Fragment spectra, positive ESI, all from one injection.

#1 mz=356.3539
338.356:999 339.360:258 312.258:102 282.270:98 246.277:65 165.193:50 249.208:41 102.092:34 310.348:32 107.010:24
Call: Ion formula C22H46NO2+; adduct and structure open. A better scan would help confirm this. Some main peaks are unassigned, so the spectrum may be mixed. RT = 22.7 min

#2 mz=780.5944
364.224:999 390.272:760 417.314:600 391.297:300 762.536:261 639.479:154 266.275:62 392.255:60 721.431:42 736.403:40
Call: Ion formula probably C45H83NO7P+. RT = 22.7 min

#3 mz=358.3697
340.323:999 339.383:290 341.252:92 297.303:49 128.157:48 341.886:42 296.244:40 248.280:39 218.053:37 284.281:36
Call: Ion formula C22H48NO2+; adduct and structure open. Some main peaks are unassigned, so the spectrum may be mixed. RT = 22.8 min

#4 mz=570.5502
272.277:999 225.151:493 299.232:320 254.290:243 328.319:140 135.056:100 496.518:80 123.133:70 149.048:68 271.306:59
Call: Ion formula probably C35H72NO4+. A better scan would help confirm this. Some main peaks are unassigned, so the spectrum may be mixed. RT = 22.9 min

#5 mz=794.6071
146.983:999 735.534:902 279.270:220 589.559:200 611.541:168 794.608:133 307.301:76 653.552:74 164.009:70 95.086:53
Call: A weak lead: PC O-36:2, C44H86NO7P, [M+Na]+. RT = 22.9 min.
Assigned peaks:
  95.086 C7H11+
  146.983 C2H5NaO4P+
  164.009 C2H8NNaO4P+
  279.270 C19H35O+
  307.301 C21H39O+
  589.559 C39H73O3+
  611.541 C39H72NaO3+
  735.534 C41H77NaO7P+ (C3H9N lost)
  794.608 C44H86NNaO7P+ (precursor)

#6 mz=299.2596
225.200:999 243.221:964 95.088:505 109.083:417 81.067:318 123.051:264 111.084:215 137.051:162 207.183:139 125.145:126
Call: Ion formula probably C18H35O3+. A better scan would help confirm this. Some main peaks are unassigned, so the spectrum may be mixed. RT = 22.9 min

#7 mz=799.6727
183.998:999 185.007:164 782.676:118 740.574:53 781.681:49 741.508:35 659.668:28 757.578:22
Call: Ion formula probably C46H92N2O6P+. A better scan would help confirm this. Some main peaks are unassigned, so the spectrum may be mixed. RT = 22.9 min

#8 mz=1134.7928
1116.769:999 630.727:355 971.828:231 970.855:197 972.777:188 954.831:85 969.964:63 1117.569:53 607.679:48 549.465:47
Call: Ion formula probably C60H112NO18+. RT = 23.0 min

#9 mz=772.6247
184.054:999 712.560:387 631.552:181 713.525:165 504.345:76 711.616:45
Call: C44H87NO7P+; most likely C44H86NO7P as [M+H]+. No structure assigned. Class: Glycerophospholipids. A better scan would help confirm this. RT = 23.0 min

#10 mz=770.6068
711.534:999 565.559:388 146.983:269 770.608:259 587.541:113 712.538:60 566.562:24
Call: C42H86NNaO7P+; most likely C42H86NO7P as [M+Na]+. No structure assigned. RT = 23.0 min.
Assigned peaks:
  146.983 C2H5NaO4P+
  565.559 C37H73O3+
  587.541 C37H72NaO3+
  711.534 C39H77NaO7P+ (C3H9N lost)
  770.608 C42H86NNaO7P+ (precursor)

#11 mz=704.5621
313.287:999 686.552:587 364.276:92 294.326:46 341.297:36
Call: Ion formula probably C39H79NO7P+. A better scan would help confirm this. RT = 23.1 min

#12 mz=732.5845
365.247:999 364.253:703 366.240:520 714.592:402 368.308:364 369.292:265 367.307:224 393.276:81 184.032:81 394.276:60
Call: Ion formula probably C41H81NO7P+. What was isolated is the M+2 isotope of that ion. RT = 23.1 min

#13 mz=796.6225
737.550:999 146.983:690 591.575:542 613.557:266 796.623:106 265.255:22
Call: Ion formula probably C44H88NNaO7P+. Class: Glycerophospholipids. RT = 23.2 min.
Assigned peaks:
  146.983 C2H5NaO4P+
  591.575 C39H75O3+
  613.557 C39H74NaO3+
  737.550 C41H79NaO7P+ (C3H9N lost)
  796.623 C44H88NNaO7P+ (precursor)

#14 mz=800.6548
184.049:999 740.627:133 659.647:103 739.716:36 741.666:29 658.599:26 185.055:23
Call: Ion formula probably C46H91NO7P+. A better scan would help confirm this. RT = 23.2 min

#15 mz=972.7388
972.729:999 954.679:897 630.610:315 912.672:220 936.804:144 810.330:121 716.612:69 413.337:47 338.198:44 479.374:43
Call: Ion formula probably C54H102NO13+. A better scan would help confirm this. RT = 23.2 min

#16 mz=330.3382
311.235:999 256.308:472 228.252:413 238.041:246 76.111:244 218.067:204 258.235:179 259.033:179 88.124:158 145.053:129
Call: Ion formula probably C20H44NO2+. Some main peaks are unassigned, so the spectrum may be mixed. RT = 23.2 min

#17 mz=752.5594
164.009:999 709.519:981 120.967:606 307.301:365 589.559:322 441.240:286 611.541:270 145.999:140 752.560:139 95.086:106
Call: C41H80NNaO7P+; most likely C41H80NO7P as [M+Na]+. No structure assigned. A better scan would help confirm this. RT = 23.3 min.
Assigned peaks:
  95.086 C7H11+
  145.999 C2H6NNaO3P+
  164.009 C2H8NNaO4P+
  307.301 C21H39O+
  441.240 C21H39NaO6P+
  589.559 C39H73O3+
  611.541 C39H72NaO3+
  709.519 C39H75NaO7P+ (C2H5N lost)
  752.560 C41H80NNaO7P+ (precursor)

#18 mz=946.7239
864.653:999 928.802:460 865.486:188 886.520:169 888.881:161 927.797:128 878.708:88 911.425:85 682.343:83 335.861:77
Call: Ion formula probably C52H100NO13+. A better scan would help confirm this. RT = 23.3 min

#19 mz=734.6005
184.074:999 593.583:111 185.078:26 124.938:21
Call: Ion formula probably C41H83NO7P+. What was isolated is the M+2 isotope of that ion. RT = 23.3 min

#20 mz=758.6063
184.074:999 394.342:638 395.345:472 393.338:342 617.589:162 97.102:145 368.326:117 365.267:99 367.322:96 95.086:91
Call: Ion formula probably C43H85NO7P+. RT = 23.3 min.
Assigned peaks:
  95.086 C7H11+
  97.102 C7H13+
  184.074 C5H15NO4P+
  367.322 C23H43O3+
  393.338 C25H45O3+
  617.589 C41H77O3+

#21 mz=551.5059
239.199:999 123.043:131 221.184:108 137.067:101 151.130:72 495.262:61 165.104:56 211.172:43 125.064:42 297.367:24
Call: Ion formula C35H67O4+; adduct and structure open. A better scan would help confirm this. RT = 23.4 min

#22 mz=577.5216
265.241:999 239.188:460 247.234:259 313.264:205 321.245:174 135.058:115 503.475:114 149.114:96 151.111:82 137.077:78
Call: Ion formula C37H69O4+; adduct and structure open. A better scan would help confirm this. Some main peaks are unassigned, so the spectrum may be mixed. RT = 23.5 min

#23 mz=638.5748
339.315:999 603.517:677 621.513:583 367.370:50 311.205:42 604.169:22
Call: Ion formula probably C39H76NO5+. RT = 23.5 min

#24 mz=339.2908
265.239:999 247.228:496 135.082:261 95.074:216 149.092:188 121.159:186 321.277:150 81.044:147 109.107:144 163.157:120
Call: Ion formula probably C21H39O3+. May be an in-source fragment. Some main peaks are unassigned, so the spectrum may be mixed. RT = 23.5 min

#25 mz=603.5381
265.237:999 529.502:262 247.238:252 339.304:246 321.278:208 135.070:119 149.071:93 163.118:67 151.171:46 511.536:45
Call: Ion formula probably C39H71O4+. A better scan would help confirm this. Some main peaks are unassigned, so the spectrum may be mixed. RT = 23.5 min

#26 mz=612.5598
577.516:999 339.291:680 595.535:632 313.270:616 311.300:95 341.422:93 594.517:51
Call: Ion formula C37H74NO5+; adduct and structure open. A better scan would help confirm this. RT = 23.6 min

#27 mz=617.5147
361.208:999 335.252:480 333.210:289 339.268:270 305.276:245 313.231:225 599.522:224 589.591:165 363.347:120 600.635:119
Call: Ion formula probably C37H70NaO5+. RT = 23.6 min

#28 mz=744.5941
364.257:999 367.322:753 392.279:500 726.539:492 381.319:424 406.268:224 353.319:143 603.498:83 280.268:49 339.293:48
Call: Ion formula probably C42H83NO7P+. RT = 23.6 min

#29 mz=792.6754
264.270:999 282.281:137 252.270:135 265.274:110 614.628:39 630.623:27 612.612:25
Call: Probably HexCer 42:2;O2, C48H91NO8, as [M+H-H2O]+. RT = 23.6 min.
Assigned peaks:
  252.270 C17H34N+
  264.270 C18H34N+
  282.281 C18H36NO+

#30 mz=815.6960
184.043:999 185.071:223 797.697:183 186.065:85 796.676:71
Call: Ion formula probably C47H94N2O6P+. What was isolated is the M+2 isotope of that ion. RT = 23.7 min

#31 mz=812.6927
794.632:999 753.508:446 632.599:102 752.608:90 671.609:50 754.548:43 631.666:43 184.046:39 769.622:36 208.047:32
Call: Ion formula probably C48H92NO8+. What was isolated is the M+2 isotope of that ion. RT = 23.7 min

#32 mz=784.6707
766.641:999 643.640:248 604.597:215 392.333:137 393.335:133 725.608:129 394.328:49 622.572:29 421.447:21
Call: Ion formula probably C46H90NO8+. A better scan would help confirm this. Some main peaks are unassigned, so the spectrum may be mixed. RT = 23.7 min

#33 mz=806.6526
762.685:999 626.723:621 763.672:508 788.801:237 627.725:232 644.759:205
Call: Ion formula C46H89NNaO8+; adduct and structure open. Another ion of the same compound would help confirm this. RT = 23.7 min

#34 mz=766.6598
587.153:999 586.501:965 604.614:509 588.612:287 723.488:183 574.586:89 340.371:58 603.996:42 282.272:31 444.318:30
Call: Ion formula probably C46H88NO7+. A better scan would help confirm this. RT = 23.7 min

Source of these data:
Organism or sample type: Homo sapiens
Acquired on: LTQ Orbitrap Velos
Strain: HEK293T
Time: 48 h
Material: cells
Treatment: GFP plasmid
Study: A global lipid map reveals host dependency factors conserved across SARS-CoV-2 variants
